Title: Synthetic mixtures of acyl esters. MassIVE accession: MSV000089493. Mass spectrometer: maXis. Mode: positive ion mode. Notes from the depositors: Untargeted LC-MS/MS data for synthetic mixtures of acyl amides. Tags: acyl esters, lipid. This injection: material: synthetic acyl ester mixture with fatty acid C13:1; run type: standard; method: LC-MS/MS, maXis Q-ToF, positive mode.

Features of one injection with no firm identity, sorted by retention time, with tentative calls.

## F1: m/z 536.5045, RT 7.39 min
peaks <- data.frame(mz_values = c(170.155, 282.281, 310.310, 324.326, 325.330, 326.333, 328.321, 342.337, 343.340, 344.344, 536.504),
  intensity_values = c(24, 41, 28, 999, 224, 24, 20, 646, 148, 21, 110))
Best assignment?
Formula candidates: C34H66NO3+ (score 0.79, explains 60%). If right, neutral C34H65NO3, [M+H]+. Under C34H66NO3+: main product ions: 342.337 C21H44NO2+, 324.326 C21H42NO+.

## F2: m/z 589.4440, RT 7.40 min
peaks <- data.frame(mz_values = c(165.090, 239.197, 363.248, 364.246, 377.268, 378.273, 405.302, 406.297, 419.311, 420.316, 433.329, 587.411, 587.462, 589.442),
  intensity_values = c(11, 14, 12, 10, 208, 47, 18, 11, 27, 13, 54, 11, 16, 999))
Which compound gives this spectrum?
Likely formula C34H62O6 ([M+Na]+, ion C34H62NaO6+). A better scan would help confirm this. Confidence 0.76.

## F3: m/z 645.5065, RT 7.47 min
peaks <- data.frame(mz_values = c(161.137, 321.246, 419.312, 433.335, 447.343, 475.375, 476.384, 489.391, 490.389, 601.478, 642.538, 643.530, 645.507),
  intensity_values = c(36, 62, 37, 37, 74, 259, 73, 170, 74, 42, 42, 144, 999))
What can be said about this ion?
Ion formula probably C38H70NaO6+. A better scan would help confirm this. Confidence 0.75.
Possible structures for C38H70O6 [M+Na]+ (probability): CCCCCCC(O)CC=CCCCCCCCC(=O)OCCOC(=O)CCCCCCCC=CCC(O)CCCCCC, p=0.17 | something else, p=0.83

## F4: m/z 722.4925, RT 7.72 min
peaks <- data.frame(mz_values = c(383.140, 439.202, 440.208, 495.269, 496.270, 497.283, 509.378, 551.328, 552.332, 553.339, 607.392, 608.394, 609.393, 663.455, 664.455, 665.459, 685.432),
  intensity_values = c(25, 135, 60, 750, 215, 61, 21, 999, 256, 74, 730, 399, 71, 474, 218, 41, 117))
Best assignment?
Formula candidates: C51H64NO2+ (score 0.09, explains 53%).

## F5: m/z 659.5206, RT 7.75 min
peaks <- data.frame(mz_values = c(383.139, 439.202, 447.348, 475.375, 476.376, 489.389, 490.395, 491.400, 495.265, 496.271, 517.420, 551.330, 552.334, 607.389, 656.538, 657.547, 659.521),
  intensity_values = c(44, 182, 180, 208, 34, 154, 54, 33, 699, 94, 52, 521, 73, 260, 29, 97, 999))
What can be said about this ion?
Ion formula probably C39H72NaO6+. A better scan would help confirm this. Some main peaks are unassigned, so the spectrum may be mixed.

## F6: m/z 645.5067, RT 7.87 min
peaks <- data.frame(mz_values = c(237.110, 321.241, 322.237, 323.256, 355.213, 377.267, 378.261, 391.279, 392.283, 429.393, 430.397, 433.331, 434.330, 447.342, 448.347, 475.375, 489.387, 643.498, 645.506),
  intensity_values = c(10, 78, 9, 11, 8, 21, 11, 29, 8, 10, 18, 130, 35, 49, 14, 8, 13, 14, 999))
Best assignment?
Ion formula probably C38H70NaO6+. A better scan would help confirm this. Confidence 0.77.

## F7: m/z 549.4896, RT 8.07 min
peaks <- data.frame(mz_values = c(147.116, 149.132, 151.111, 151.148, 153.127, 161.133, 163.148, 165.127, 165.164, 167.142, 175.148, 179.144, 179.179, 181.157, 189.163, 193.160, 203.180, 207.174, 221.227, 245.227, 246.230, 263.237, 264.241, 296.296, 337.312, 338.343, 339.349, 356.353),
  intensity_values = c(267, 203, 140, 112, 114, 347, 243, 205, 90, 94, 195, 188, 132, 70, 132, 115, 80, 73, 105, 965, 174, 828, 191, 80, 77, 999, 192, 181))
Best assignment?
Peaks explained: 263.237 C18H31O+, 245.227 C18H29+, 161.133 C12H17+. The ion is C35H65O4+. Class: Fatty Acyls. Confidence 0.99.

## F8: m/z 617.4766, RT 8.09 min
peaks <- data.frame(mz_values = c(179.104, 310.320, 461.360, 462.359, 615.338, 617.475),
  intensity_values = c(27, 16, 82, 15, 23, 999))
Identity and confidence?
Ion formula probably C36H66NaO6+. This ion alone may not settle the call. Confidence 0.65.

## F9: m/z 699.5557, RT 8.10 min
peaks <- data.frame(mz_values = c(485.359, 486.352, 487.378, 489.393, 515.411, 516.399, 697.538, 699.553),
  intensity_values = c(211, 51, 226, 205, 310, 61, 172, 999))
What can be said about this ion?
Ion formula probably C42H76NaO6+. A better scan would help confirm this. Confidence 0.51.

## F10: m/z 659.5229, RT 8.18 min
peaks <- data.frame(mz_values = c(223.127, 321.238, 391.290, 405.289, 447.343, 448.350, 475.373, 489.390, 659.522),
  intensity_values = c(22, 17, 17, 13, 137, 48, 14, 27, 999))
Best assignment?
Ion formula probably C39H72NaO6+. A better scan would help confirm this. Confidence 0.80.

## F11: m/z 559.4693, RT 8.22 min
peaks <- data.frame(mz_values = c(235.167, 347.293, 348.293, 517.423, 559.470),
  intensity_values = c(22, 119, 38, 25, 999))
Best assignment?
Ion formula probably C34H64NaO4+. A better scan would help confirm this. Confidence 0.74.
Possible structures for C34H64O4 [M+Na]+ (probability): FAHFA 34:1, CCCCCCC=CCCCCCCCC(=O)OC(CCCCCCCCC)CCCCCCCC(=O)O, p=0.05 | 12-hydroxy stearic acid-C16:1, CCCCCCC=CCCCCCCCC(=O)OC(CCCCCC)CCCCCCCCCCC(=O)O, p=0.05 | 13-(9Z-hexadecenoyloxy)-octadecanoate, CCCCCCC=CCCCCCCCC(=O)OC(CCCCC)CCCCCCCCCCCC(=O)O, p=0.04 | 5-(9Z-hexadecenoyloxy)-octadecanoate, CCCCCCC=CCCCCCCCC(=O)OC(CCCCCCCCCCCCC)CCCC(=O)O, p=0.04 | 16-[(Z)-octadec-9-enoyl]oxyhexadecanoic acid, CCCCCCCCC=CCCCCCCCC(=O)OCCCCCCCCCCCCCCCC(=O)O, p=0.03 | something else, p=0.79

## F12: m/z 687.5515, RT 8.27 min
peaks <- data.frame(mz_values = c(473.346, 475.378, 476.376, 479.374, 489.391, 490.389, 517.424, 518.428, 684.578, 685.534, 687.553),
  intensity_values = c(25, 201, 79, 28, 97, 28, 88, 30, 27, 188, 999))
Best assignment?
Ion formula probably C41H76NaO6+. A better scan would help confirm this. Confidence 0.60.

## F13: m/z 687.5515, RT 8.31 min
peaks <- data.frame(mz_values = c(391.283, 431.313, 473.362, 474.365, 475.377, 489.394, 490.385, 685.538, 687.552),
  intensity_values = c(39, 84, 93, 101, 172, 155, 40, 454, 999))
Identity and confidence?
Ion formula probably C41H76NaO6+. A better scan would help confirm this.

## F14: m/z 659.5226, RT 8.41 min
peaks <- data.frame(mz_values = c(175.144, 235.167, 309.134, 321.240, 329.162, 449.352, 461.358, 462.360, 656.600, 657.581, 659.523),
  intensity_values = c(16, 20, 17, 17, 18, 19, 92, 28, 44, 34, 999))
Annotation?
Ion formula probably C39H72NaO6+. A better scan would help confirm this.

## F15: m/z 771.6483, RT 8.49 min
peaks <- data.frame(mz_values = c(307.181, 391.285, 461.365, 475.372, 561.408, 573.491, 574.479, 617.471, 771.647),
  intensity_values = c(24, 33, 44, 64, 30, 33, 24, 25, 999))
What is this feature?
Ion formula probably C49H87O6+. A better scan would help confirm this.

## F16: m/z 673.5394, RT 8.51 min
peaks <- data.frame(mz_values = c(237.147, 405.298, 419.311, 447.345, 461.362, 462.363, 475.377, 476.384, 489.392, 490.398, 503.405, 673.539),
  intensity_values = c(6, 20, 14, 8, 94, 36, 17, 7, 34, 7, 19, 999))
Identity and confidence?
Ion formula probably C42H73O6+. A better scan would help confirm this. Confidence 0.71.

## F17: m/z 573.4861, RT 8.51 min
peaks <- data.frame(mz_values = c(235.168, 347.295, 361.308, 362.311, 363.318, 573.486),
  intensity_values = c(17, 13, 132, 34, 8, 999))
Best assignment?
[M+Na]+ of C35H66O4; a weak lead is FAHFA 35:1, CCCCCCCC=CCCCCCCCC(=O)OC(CCCCCCCCC)CCCCCCCC(=O)O or something close to it. This ion alone may not settle the call. Confidence 0.58.

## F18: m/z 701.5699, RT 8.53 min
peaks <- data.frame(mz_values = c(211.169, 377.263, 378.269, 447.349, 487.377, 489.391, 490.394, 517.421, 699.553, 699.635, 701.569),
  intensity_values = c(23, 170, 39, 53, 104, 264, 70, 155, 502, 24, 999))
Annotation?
Ion formula probably C44H77O6+. A better scan would help confirm this.

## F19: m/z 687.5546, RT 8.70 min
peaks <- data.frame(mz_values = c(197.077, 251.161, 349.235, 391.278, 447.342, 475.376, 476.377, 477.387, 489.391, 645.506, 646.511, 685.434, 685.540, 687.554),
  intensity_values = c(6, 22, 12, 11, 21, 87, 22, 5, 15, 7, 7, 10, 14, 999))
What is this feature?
Ion formula probably C41H76NaO6+.
